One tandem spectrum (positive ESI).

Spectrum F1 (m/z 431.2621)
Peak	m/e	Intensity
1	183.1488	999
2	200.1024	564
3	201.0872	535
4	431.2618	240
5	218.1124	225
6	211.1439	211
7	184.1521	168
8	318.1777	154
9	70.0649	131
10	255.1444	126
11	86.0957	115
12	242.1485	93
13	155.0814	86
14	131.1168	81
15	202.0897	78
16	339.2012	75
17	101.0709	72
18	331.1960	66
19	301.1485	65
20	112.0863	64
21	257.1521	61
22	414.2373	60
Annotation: Ranked ion formulas (unconfirmed): C23H35N4O4+ (88% of fragment height). The first would be C23H34N4O4 as [M+H]+. If C23H35N4O4+: assigned ions: 414.2373 C23H32N3O4+, 331.1960 C19H27N2O3+, 318.1777 C17H24N3O3+, 257.1521 C17H21O2+, 242.1485 C11H20N3O3+, 218.1124 C8H16N3O4+, 211.1439 C11H19N2O2+, 183.1488 C10H19N2O+, 155.0814 C7H11N2O2+, 131.1168 C6H15N2O+, 112.0863 C5H10N3+, 101.0709 C4H9N2O+, 86.0957 C5H12N+, 70.0649 C4H8N+. Elutes at 60 s.

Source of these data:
Sample origin: Mus musculus
MS platform: impact
Study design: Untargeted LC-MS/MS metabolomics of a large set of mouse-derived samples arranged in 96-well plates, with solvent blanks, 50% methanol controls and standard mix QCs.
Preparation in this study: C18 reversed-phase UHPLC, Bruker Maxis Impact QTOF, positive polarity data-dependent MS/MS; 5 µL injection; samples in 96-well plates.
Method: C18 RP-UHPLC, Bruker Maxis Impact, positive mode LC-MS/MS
Tags: GNPS, Metabolomics, mus musculus
